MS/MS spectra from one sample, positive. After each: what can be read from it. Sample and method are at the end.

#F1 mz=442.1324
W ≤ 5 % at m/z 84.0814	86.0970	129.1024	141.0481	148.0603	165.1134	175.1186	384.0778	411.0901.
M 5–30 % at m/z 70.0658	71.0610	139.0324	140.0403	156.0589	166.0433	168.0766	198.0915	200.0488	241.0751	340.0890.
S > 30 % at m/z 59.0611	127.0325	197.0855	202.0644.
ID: Best ion formula, uncertain: C16H24N7O4S2+. Another ion of the same compound would help confirm this. It comes off at 1.1 min.
Peak assignments: m/z 241.0751 C9H13N4O2S+ | m/z 202.0644 C7H12N3O2S+ | m/z 200.0488 C7H10N3O2S+ | m/z 168.0766 C7H10N3O2+ | m/z 166.0433 C7H8N3S+ | m/z 156.0589 C6H10N3S+ | m/z 139.0324 C6H7N2S+ | m/z 127.0325 C5H7N2S+ | m/z 71.0610 C3H7N2+ | m/z 70.0658 C4H8N+ | m/z 59.0611 C2H7N2+

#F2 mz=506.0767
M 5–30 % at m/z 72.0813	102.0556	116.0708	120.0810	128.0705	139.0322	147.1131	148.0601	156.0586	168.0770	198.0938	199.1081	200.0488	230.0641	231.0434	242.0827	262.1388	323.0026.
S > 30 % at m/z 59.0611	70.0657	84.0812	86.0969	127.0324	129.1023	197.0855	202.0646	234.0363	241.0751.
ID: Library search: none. No formula scored well. Small ions: 168.0770 C7H10N3O2+, 147.1131 C6H15N2O2+, 120.0810 C8H10N+, 116.0708 C5H10NO2+, 102.0556 C4H8NO2+, 86.0969 C5H12N+, 84.0812 C5H10N+, 72.0813 C4H10N+, 70.0657 C4H8N+, 59.0611 C2H7N2+. Possible markers: 120.0810 (phenylalanine immonium), 86.0969 (leucine or isoleucine immonium), 84.0812 (lysine or pipecolate immonium). It comes off at 1.0 min.

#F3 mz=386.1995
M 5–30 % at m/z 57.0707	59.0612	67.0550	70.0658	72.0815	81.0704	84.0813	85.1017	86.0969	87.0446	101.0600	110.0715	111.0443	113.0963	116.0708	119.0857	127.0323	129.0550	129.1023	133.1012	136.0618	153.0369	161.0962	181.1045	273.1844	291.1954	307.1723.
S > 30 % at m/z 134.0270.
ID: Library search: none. Formula candidates: C19H32NO5S+ (82% of fragment height). Assuming C19H32NO5S+: peaks explained: 307.1723 C18H27O2S+, 291.1954 C18H27O3+, 181.1045 C11H17S+, 161.0962 C11H13O+, 153.0369 C8H9OS+, 134.0270 C4H8NO2S+, 133.1012 C10H13+, 129.0550 C6H9O3+, 119.0857 C9H11+, 116.0708 C5H10NO2+, 113.0963 C7H13O+, 111.0443 C6H7O2+, 101.0600 C5H9O2+, 87.0446 C4H7O2+, 86.0969 C5H12N+, 85.1017 C6H13+, 84.0813 C5H10N+, 81.0704 C6H9+, 72.0815 C4H10N+, 70.0658 C4H8N+, 67.0550 C5H7+, 57.0707 C4H9+. It comes off at 1.2 min.

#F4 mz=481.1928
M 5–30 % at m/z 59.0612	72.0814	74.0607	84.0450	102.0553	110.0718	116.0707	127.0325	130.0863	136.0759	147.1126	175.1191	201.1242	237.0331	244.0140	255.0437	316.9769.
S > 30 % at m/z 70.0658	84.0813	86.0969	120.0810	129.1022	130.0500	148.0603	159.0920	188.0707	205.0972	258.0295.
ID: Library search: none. Formula candidates: C21H29N4O9+ (90% of fragment height). Small ions: 159.0920 C10H11N2+, 147.1126 C6H15N2O2+, 136.0759 C8H10NO+, 130.0500 C5H8NO3+, 120.0810 C8H10N+, 116.0707 C5H10NO2+, 110.0718 C5H8N3+, 102.0553 C4H8NO2+, 86.0969 C5H12N+, 84.0813 C5H10N+, 84.0450 C4H6NO+, 74.0607 C3H8NO+, 72.0814 C4H10N+, 70.0658 C4H8N+, 59.0612 C2H7N2+. Possible markers: 159.0920 (tryptophan immonium), 136.0759 (tyrosine immonium), 120.0810 (phenylalanine immonium). It comes off at 1.1 min.

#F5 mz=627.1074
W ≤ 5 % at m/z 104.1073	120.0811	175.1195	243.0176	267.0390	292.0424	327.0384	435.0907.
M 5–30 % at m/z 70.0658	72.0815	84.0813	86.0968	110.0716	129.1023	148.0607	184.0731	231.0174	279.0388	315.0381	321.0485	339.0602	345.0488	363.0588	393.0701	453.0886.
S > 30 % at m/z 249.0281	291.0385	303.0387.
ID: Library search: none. No formula scored well. Small ions: 129.1023 C6H13N2O+, 110.0716 C5H8N3+, 86.0968 C5H12N+, 84.0813 C5H10N+, 72.0815 C4H10N+, 70.0658 C4H8N+. Possible markers: 70.0658 (proline immonium). It comes off at 1.0 min.

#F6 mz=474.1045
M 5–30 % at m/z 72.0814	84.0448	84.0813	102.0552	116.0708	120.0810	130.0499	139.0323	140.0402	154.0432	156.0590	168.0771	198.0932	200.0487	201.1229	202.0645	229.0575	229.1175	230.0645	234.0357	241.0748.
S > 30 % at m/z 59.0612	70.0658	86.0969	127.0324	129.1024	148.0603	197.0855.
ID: Best ion formula, uncertain: C16H24N7O4S3+. Another ion of the same compound would help confirm this. It comes off at 1.2 min.
Peak assignments: m/z 229.1175 C8H15N5O3+• | m/z 202.0645 C7H12N3O2S+ | m/z 200.0487 C7H10N3O2S+ | m/z 198.0932 C8H14N4S+• | m/z 168.0771 C7H10N3O2+ | m/z 156.0590 C6H10N3S+ | m/z 154.0432 C6H8N3S+ | m/z 148.0603 C5H10NO4+ | m/z 140.0402 C6H8N2S+• | m/z 139.0323 C6H7N2S+ | m/z 130.0499 C5H8NO3+ | m/z 129.1024 C6H13N2O+ | m/z 127.0324 C5H7N2S+ | m/z 120.0810 C8H10N+ | m/z 116.0708 C5H10NO2+ | m/z 102.0552 C4H8NO2+ | m/z 86.0969 C5H12N+ | m/z 84.0813 C5H10N+ | m/z 84.0448 C4H6NO+ | m/z 72.0814 C4H10N+ | m/z 70.0658 C4H8N+ | m/z 59.0612 C2H7N2+

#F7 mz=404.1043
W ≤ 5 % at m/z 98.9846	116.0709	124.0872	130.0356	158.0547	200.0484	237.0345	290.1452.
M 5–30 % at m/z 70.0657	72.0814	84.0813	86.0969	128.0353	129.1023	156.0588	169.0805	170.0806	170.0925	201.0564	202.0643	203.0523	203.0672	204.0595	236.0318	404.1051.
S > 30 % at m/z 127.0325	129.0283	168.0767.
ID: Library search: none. No formula scored well. Small ions: 170.0925 C7H12N3O2+, 168.0767 C7H10N3O2+, 129.1023 C6H13N2O+, 86.0969 C5H12N+, 84.0813 C5H10N+, 72.0814 C4H10N+, 70.0657 C4H8N+. It comes off at 1.2 min.

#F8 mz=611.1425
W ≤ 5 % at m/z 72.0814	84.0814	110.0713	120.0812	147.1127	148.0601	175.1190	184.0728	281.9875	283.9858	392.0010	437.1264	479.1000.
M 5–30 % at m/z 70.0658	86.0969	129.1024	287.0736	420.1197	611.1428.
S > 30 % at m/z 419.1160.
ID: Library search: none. No formula scored well. Small ions: 129.1024 C6H13N2O+, 86.0969 C5H12N+, 70.0658 C4H8N+. It comes off at 1.1 min.

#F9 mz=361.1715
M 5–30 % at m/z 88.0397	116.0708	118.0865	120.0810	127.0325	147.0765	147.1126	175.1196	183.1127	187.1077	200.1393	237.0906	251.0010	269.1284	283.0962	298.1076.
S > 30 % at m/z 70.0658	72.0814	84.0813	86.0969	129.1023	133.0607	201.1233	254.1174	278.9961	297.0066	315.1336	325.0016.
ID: C14H25N4O7+; most likely C14H24N4O7 as [M+H]+. No structure assigned. Class: Polypeptides. It comes off at 1.1 min.
Peak assignments: m/z 201.1233 C9H17N2O3+ (C5H8N2O4 lost) | m/z 200.1393 C9H18N3O2+ (C5H7NO5 lost) | m/z 187.1077 C8H15N2O3+ (C6H10N2O4 lost) | m/z 183.1127 C9H15N2O2+ (C5H10N2O5 lost) | m/z 175.1196 C6H15N4O2+ (C8H10O5 lost) | m/z 147.1126 C6H15N2O2+ | m/z 147.0765 C5H11N2O3+ | m/z 133.0607 C4H9N2O3+ | m/z 129.1023 C6H13N2O+ | m/z 120.0810 C8H10N+ | m/z 118.0865 C5H12NO2+ | m/z 116.0708 C5H10NO2+ | m/z 88.0397 C3H6NO2+ | m/z 86.0969 C5H12N+ | m/z 84.0813 C5H10N+ | m/z 72.0814 C4H10N+ | m/z 70.0658 C4H8N+

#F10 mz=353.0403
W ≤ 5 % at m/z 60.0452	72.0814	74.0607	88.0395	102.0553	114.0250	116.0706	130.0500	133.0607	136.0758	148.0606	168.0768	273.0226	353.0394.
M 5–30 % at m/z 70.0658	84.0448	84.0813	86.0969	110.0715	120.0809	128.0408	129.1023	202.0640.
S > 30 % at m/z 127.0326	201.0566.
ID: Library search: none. No formula scored well. Small ions: 129.1023 C6H13N2O+, 120.0809 C8H10N+, 110.0715 C5H8N3+, 86.0969 C5H12N+, 84.0813 C5H10N+, 84.0448 C4H6NO+, 70.0658 C4H8N+. Possible markers: 84.0813 (lysine or pipecolate immonium). It comes off at 1.2 min.

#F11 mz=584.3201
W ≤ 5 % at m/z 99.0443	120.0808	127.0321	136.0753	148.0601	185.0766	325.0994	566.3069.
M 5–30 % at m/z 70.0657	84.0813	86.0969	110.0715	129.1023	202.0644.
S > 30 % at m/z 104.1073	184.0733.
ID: Best ion formula, uncertain: C26H51NO11P+. Another ion of the same compound would help confirm this. It comes off at 1.3 min.
Peak assignments: m/z 184.0733 C5H15NO4P+ | m/z 120.0808 C8H10N+ | m/z 104.1073 C5H14NO+ | m/z 99.0443 C5H7O2+ | m/z 86.0969 C5H12N+ | m/z 84.0813 C5H10N+ | m/z 70.0657 C4H8N+

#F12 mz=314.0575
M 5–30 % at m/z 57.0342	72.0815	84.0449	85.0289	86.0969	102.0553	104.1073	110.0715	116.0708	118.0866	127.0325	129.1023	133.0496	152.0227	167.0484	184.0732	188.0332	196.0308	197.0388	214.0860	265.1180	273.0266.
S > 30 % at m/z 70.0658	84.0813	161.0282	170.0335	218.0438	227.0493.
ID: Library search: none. No formula scored well. Small ions: 110.0715 C5H8N3+, 104.1073 C5H14NO+, 102.0553 C4H8NO2+, 86.0969 C5H12N+, 85.0289 C4H5O2+, 84.0813 C5H10N+, 84.0449 C4H6NO+, 72.0815 C4H10N+, 70.0658 C4H8N+, 57.0342 C3H5O+. Possible markers: 110.0715 (histidine immonium), 104.1073 (choline), 84.0813 (lysine or pipecolate immonium). It comes off at 1.0 min.

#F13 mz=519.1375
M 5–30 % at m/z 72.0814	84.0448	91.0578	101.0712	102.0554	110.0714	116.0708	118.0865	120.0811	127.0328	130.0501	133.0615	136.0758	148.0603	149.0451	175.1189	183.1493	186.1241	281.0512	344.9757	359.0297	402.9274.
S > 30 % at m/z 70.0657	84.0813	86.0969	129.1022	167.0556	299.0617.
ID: Likely metal adduct ion. It comes off at 1.3 min.

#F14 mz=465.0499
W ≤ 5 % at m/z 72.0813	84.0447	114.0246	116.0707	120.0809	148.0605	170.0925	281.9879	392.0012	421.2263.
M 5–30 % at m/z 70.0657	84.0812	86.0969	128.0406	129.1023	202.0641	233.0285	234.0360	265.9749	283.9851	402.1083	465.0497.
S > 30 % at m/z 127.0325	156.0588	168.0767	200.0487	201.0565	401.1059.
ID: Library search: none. No formula scored well. Small ions: 168.0767 C7H10N3O2+, 129.1023 C6H13N2O+, 86.0969 C5H12N+, 84.0812 C5H10N+, 70.0657 C4H8N+. It comes off at 1.2 min.

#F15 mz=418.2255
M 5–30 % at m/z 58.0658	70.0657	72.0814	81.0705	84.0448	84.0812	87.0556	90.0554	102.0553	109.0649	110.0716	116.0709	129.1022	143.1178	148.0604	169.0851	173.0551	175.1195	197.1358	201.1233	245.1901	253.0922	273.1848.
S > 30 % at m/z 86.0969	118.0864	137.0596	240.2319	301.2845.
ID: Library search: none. Formula candidates: C23H33ClN3O2+ (84% of fragment height). Small ions: 118.0864 C5H12NO2+, 116.0709 C5H10NO2+, 110.0716 C5H8N3+, 109.0649 C7H9O+, 102.0553 C4H8NO2+, 90.0554 C3H8NO2+, 87.0556 C3H7N2O+, 86.0969 C5H12N+, 84.0812 C5H10N+, 84.0448 C4H6NO+, 81.0705 C6H9+, 72.0814 C4H10N+, 70.0657 C4H8N+, 58.0658 C3H8N+. Possible markers: 86.0969 (leucine or isoleucine immonium), 84.0812 (lysine or pipecolate immonium), 70.0657 (proline immonium). It comes off at 1.3 min.

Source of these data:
Source: Bathymodiolus azoricus
Instrument: Q Exactive
Preparation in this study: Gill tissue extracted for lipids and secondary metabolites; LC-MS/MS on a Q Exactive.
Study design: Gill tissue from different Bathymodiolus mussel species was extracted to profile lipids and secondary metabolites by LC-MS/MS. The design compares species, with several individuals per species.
Material: gill tissue
Study: Bathymodiolus comp
Accession: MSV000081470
